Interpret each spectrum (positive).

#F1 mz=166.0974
strong (>30%): 124.0869 [C6H10N3+ loss of C2H2O] 125.0823 166.0971 [C8H12N3O+ precursor]
medium (5-30%): 83.0602 [C4H7N2+ loss of C4H5NO] 84.0446 [C4H6NO+ loss of C4H6N2] 125.0905 148.0862 [C8H10N3+ loss of H2O]
weak (<5%): 107.0488
-> C8H12N3O+; most likely C8H11N3O as [M+H]+. No structure assigned. Confidence 0.89. Eluted at 258 s.
Candidates for C8H11N3O [M+H]+, with the chance of each: N-(2,5-dimethylpyrimidin-4-yl)acetamide, CC(=O)Nc1nc(C)ncc1C (in silico), p=9%; CC(=O)Nc1cnc(C)nc1C (in silico), p=4%; CC(=O)Nc1nc(C)cnc1C (in silico), p=4%; not listed, p=83%

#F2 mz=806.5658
strong (>30%): 86.0964 [C5H12N+] 146.9817 [C2H5NaO4P+] 184.0732 623.4961
medium (5-30%): 67.0546 [C5H7+] 624.5036 747.4937 [C41H73NaO8P+ loss of C3H9N]
weak (<5%): 52.0023 217.7935 389.6652 767.0240
-> Best ion formula, uncertain: C44H82NNaO8P+. Likely class: Glycerophospholipids. Confidence 0.60. Eluted at 264 s.

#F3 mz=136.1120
strong (>30%): 136.1120 [C9H14N+ precursor]
medium (5-30%): 108.0808 [C7H10N+ loss of C2H4]
weak (<5%): 75.8771 109.0761 119.0606 121.0880 [C8H11N+•] 125.1011
-> Ion formula C9H14N+; adduct and structure open. This scan alone may not settle the call. Confidence 0.97. Eluted at 264 s.

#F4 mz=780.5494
strong (>30%): 86.0965 [C5H12N+] 146.9817 [C2H5NaO4P+]
medium (5-30%): 95.0854 [C7H11+] 184.0733 556.6104 597.4890 [C39H65O4+ loss of C3H15NNaO4P] 598.4805
weak (<5%): 359.9501
-> Best ion formula, uncertain: C42H80NNaO8P+. Likely class: Glycerophospholipids. Confidence 0.88. Eluted at 267 s.

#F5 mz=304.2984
strong (>30%): 304.2988 [C21H38N+ precursor]
medium (5-30%): 64.9068 80.0497 [C5H6N+] 90.9764 244.1690
weak (<5%): 85.8876
-> Best ion formula, uncertain: C21H38N+. Confidence 0.54. Eluted at 269 s.
Candidates for C21H38N [M]+, with the chance of each: Cetylpyridinium, CCCCCCCCCCCCCCCC[n+]1ccccc1, p=36%; not listed, p=64%

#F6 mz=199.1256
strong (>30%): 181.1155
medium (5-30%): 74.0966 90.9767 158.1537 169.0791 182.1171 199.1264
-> Mass differences fit H2O to 181.1155. Eluted at 271 s.

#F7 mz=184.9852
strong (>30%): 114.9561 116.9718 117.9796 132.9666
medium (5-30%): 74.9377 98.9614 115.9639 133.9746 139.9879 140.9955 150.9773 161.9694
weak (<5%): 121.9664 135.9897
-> Likely inorganic or metal-containing ion. Confidence 0.80. Eluted at 271 s.

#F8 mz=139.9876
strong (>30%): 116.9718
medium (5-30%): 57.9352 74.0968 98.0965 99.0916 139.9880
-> Likely inorganic or metal-containing ion. This scan alone may not settle the call. Confidence 0.78. Eluted at 273 s.

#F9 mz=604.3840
strong (>30%): 87.0441 [C4H7O2+] 177.1274 [C12H17O+] 207.1017 [C12H15O3+] 263.1640 [C16H23O3+]
medium (5-30%): 121.0646 [C8H9O+] 163.0753 [C10H11O2+] 219.1386 [C14H19O2+]
weak (<5%): 178.1300 196.0000 208.1064 264.1672 594.2506
-> Tentatively Cc1cc(CCC(=O)OCCOCCOCCOC(=O)CCc2cc(C)c(O)c(C(C)(C)C)c2)cc(C(C)(C)C)c1O (C34H50O8, [M+NH4]+). Likely class: Benzene and substituted derivatives. Confidence 0.62. Eluted at 274 s.
Candidates for C34H50O8 [M+NH4]+, with the chance of each: Cc1cc(CCC(=O)OCCOCCOCCOC(=O)CCc2cc(C)c(O)c(C(C)(C)C)c2)cc(C(C)(C)C)c1O, p=62%; not listed, p=38%

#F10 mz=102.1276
strong (>30%): 102.1276 [C6H16N+ precursor]
medium (5-30%): 58.0655 [C3H8N+ loss of C3H8] 59.0607 74.0966 [C4H12N+ loss of C2H4]
weak (<5%): 60.0447 60.0642 72.0810 [C4H10N+ loss of C2H6]
-> Ion formula C6H16N+; adduct and structure open. Likely class: Organonitrogen compounds. Confidence 0.97. Eluted at 278 s.

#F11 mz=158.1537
strong (>30%): 90.9766 102.0913 [C5H12NO+ loss of C4H8] 158.1540 [C9H20NO+ precursor]
medium (5-30%): 57.0703 [C4H9+ loss of C5H11NO]
weak (<5%): 115.0893
-> C9H20NO+; most likely C9H19NO as [M+H]+. No structure assigned. Confidence 0.99. Eluted at 281 s.

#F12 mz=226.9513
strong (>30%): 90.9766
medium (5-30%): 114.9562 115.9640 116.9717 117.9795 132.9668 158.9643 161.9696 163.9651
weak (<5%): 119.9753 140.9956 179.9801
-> Likely inorganic or metal-containing ion. Confidence 0.80. Eluted at 282 s.

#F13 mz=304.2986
strong (>30%): 304.2990 [C21H38N+ precursor]
medium (5-30%): 80.0496 [C5H6N+]
weak (<5%): 56.0108 90.9764 123.8691 133.1461 219.2457
-> Best ion formula, uncertain: C21H38N+. Likely class: Pyridines and derivatives. Confidence 0.87. Eluted at 285 s.

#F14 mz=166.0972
strong (>30%): 83.0604 [C4H7N2+ loss of C4H5NO] 124.0869 [C6H10N3+ loss of C2H2O] 125.0821 166.0970 [C8H12N3O+ precursor]
medium (5-30%): 84.0444 [C4H6NO+ loss of C4H6N2] 148.0866 [C8H10N3+ loss of H2O]
weak (<5%): 149.0814
-> C8H12N3O+; most likely C8H11N3O as [M+H]+. No structure assigned. Confidence 0.88. Eluted at 291 s.
Candidates for C8H11N3O [M+H]+, with the chance of each: N-(2,5-dimethylpyrimidin-4-yl)acetamide, CC(=O)Nc1nc(C)ncc1C (in silico), p=9%; CC(=O)Nc1cnc(C)nc1C (in silico), p=4%; CC(=O)Nc1nc(C)cnc1C (in silico), p=4%; not listed, p=83%

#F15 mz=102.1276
strong (>30%): 102.1276 [C6H16N+ precursor]
medium (5-30%): 59.0608 74.0966 [C4H12N+ loss of C2H4]
weak (<5%): 58.0655 [C3H8N+ loss of C3H8] 60.0448 60.0641 72.0810 [C4H10N+ loss of C2H6]
-> Ion formula C6H16N+; adduct and structure open. Likely class: Organonitrogen compounds. Confidence 0.97. Eluted at 294 s.

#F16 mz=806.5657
strong (>30%): 86.0964 [C5H12N+] 146.9817 [C2H5NaO4P+] 623.5031
medium (5-30%): 81.0698 [C6H9+] 184.0734 624.5063 747.4938 [C41H73NaO8P+ loss of C3H9N] 806.5724 [C44H82NNaO8P+ precursor]
weak (<5%): 67.0544 71.0857 83.0857 95.0857 [C7H11+] 299.8225 430.8149
-> C44H82NNaO8P+; most likely C44H82NO8P as [M+Na]+. No structure assigned. Likely class: Glycerophospholipids. Confidence 0.81. Eluted at 294 s.

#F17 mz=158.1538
strong (>30%): 90.9766 102.0913 [C5H12NO+ loss of C4H8] 158.1539 [C9H20NO+ precursor]
medium (5-30%): 57.0703 [C4H9+ loss of C5H11NO]
weak (<5%): 64.9777 86.0958 [C5H12N+ loss of C4H8O] 91.9277 94.0956 112.1117 [C7H14N+ loss of C2H6O] 135.9806 144.9901
-> C9H20NO+; most likely C9H19NO as [M+H]+. No structure assigned. Confidence 0.89. Eluted at 296 s.

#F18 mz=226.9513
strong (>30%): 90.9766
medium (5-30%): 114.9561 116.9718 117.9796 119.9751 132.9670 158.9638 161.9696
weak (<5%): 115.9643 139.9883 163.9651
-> Likely inorganic or metal-containing ion. Confidence 0.80. Eluted at 298 s.

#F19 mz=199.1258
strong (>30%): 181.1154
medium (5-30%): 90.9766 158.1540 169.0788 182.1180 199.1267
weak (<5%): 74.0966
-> Mass differences fit H2O to 181.1154. Eluted at 301 s.

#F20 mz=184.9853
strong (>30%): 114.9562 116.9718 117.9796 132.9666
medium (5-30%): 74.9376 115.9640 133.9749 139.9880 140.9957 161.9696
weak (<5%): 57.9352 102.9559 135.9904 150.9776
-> Likely inorganic or metal-containing ion. Confidence 0.80. Eluted at 302 s.

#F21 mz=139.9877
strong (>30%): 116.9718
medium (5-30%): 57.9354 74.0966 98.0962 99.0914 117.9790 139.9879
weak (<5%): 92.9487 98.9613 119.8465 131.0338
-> Probably not a sample metabolite as such: nickel adduct ion, NiC4H6N2+. Confidence 0.60. Eluted at 303 s.

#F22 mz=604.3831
strong (>30%): 87.0440 [C4H7O2+] 177.1274 [C12H17O+] 207.1018 [C12H15O3+] 263.1634 [C16H23O3+]
medium (5-30%): 121.0646 [C8H9O+] 136.8698 163.0751 [C10H11O2+] 253.3205 418.6752 460.2102
-> Tentatively Cc1cc(CCC(=O)OCCOCCOCCOC(=O)CCc2cc(C)c(O)c(C(C)(C)C)c2)cc(C(C)(C)C)c1O (C34H50O8, [M+NH4]+). Likely class: Benzene and substituted derivatives. Confidence 0.61. Eluted at 305 s.
Candidates for C34H50O8 [M+NH4]+, with the chance of each: Cc1cc(CCC(=O)OCCOCCOCCOC(=O)CCc2cc(C)c(O)c(C(C)(C)C)c2)cc(C(C)(C)C)c1O, p=61%; not listed, p=39%

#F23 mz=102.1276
strong (>30%): 102.1276 [C6H16N+ precursor]
medium (5-30%): 59.0608 74.0966 [C4H12N+ loss of C2H4]
weak (<5%): 58.0655 [C3H8N+ loss of C3H8] 60.0448 60.0641 72.0810 [C4H10N+ loss of C2H6]
-> Ion formula C6H16N+; adduct and structure open. Likely class: Organonitrogen compounds. Confidence 0.97. Eluted at 309 s.

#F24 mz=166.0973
strong (>30%): 83.0604 [C4H7N2+ loss of C4H5NO] 124.0868 [C6H10N3+ loss of C2H2O] 125.0821 166.0975 [C8H12N3O+ precursor]
medium (5-30%): 125.0711 [C6H9N2O+ loss of C2H3N] 148.0868 [C8H10N3+ loss of H2O]
weak (<5%): 68.0499 69.0451 84.0445 [C4H6NO+ loss of C4H6N2] 91.9269 107.0595 123.0918 [C7H11N2+ loss of HNCO] 128.0298 149.0815
-> C8H12N3O+; most likely C8H11N3O as [M+H]+. No structure assigned. Confidence 0.88. Eluted at 316 s.
Candidates for C8H11N3O [M+H]+, with the chance of each: N-(2,5-dimethylpyrimidin-4-yl)acetamide, CC(=O)Nc1nc(C)ncc1C (in silico), p=9%; CC(=O)Nc1cnc(C)nc1C (in silico), p=4%; CC(=O)Nc1nc(C)cnc1C (in silico), p=4%; not listed, p=83%

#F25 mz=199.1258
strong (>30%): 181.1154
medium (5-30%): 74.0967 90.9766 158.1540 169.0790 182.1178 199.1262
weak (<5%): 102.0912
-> Mass differences fit H2O to 181.1154. Eluted at 317 s.

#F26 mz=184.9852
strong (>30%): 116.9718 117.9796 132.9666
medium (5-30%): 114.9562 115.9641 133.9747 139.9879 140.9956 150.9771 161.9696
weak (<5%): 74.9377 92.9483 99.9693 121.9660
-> Likely inorganic or metal-containing ion. Confidence 0.80. Eluted at 317 s.

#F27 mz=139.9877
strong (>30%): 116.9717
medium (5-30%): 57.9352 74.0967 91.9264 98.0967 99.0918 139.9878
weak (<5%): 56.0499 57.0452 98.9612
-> Probably not a sample metabolite as such: nickel adduct ion, NiC4H6N2+. Confidence 0.60. Eluted at 318 s.

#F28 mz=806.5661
strong (>30%): 86.0964 [C5H12N+] 146.9816 [C2H5NaO4P+] 623.5005
medium (5-30%): 184.0729 747.4905 [C41H73NaO8P+ loss of C3H9N] 806.5671 [C44H82NNaO8P+ precursor]
weak (<5%): 69.0704 71.0733 71.0857 81.0700 [C6H9+] 93.0698 95.0856 109.1009 624.5057
-> C44H82NNaO8P+; most likely C44H82NO8P as [M+Na]+. No structure assigned. Likely class: Glycerophospholipids. Confidence 0.82. Eluted at 324 s.

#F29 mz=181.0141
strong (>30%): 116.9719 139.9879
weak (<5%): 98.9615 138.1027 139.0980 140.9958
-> Likely inorganic or metal-containing ion. Confidence 0.80. Eluted at 326 s.

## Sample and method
MS platform: Q Exactive
Study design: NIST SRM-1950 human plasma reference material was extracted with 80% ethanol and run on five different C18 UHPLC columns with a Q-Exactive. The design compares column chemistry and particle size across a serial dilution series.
Run type: blank
Method: Luna 1.6 um C18 Polar
Dataset: NIST Standard Reference Material Human Serum - Column Comparability
Tags: GNPS, NIST, Serum, Chromatography
